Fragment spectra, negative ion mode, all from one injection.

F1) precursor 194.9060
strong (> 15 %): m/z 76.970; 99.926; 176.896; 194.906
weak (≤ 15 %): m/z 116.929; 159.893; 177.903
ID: Likely inorganic or metal-containing ion. It comes off at 16.6 min. CE 77.

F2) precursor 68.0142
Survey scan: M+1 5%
strong (> 15 %): m/z 50.004 [C3N- loss of H2O]; 68.014 [C3H2NO- precursor]
weak (≤ 15 %): m/z 56.892; 59.097
ID: Ion C3H2NO-, likely [M-H]- of C3H3NO; structure open. This scan alone may not settle the call. It comes off at 16.6 min. CE 77.

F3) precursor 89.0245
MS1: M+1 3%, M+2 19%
strong (> 15 %): m/z 43.019 [C2H3O- loss of CH2O2]; 89.025 [C3H5O3- precursor]
weak (≤ 15 %): m/z 43.017; 43.263; 63.277; 71.574; 73.740
ID: Composition C3H5O3-; not identified further. It comes off at 16.6 min. CE 77.

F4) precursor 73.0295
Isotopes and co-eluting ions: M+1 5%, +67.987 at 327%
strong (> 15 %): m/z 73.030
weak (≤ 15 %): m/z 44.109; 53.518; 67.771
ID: Composition C3H5O2-; not identified further. This scan alone may not settle the call. It comes off at 16.6 min. CE 77.

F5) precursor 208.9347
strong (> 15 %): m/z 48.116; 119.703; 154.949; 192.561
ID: Ion formula probably C5H3Cl2N2OS-. This scan alone may not settle the call. Much of the strong signal is not assigned to this ion. It comes off at 16.6 min. CE 77.

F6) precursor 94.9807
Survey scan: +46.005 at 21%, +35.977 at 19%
strong (> 15 %): m/z 76.970 [CHO2S- loss of H2O]; 94.981 [CH3O3S- precursor]
weak (≤ 15 %): m/z 40.782; 55.565; 61.838; 67.464; 72.524; 78.248
ID: Ion CH3O3S-, likely [M-H]- of CH4O3S; structure open. This scan alone may not settle the call. It comes off at 16.6 min. CE 77.
Structure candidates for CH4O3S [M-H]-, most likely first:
  Methanesulfonic acid, CS(=O)(=O)O: 29%
  C=S(=O)(O)O: 5%
  hydroxymethanesulfinic acid, O=S(O)CO: 3%
  none of these: 63%

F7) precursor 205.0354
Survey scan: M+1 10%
strong (> 15 %): m/z 94.412; 122.368; 125.025 [C6H5O3- loss of CH4O4]
ID: Ion C7H9O7-, likely [M-H]- of C7H10O7; structure open. This scan alone may not settle the call. It comes off at 16.6 min. CE 77.
Structure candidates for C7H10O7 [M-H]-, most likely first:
  Homocitric acid, O=C(O)CCC(O)(CC(=O)O)C(=O)O: 32%
  3-(carboxymethyl)-3-hydroxypentanedioic acid, O=C(O)CC(O)(CC(=O)O)CC(=O)O: 17%
  2-methylisocitrate, CC(O)(C(=O)O)C(CC(=O)O)C(=O)O: 9%
  none of these: 42%

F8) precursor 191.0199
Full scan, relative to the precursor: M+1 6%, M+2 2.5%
strong (> 15 %): m/z 48.498; 85.030 [C4H5O2- loss of C2H2O5]; 87.009 [C3H3O3- loss of C3H4O4]; 88.518; 89.826; 111.009 [C5H3O3- loss of CH4O4]; 145.362; 149.221
weak (≤ 15 %): m/z 150.627
ID: Tentatively Citric acid, O=C(O)CC(O)(CC(=O)O)C(=O)O (C6H8O7, [M-H]-). It comes off at 16.6 min. CE 77.
Structure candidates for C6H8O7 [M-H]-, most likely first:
  Citric acid, O=C(O)CC(O)(CC(=O)O)C(=O)O: 53%
  none of these: 47%

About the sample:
Organism: Escherichia coli
Acquired on: Thermo Orbitrap Exploris 240
Time: 0 h
Strain: clinical isolate
Dose: 4x MIC
Material: bacterial cell pellet
Dataset: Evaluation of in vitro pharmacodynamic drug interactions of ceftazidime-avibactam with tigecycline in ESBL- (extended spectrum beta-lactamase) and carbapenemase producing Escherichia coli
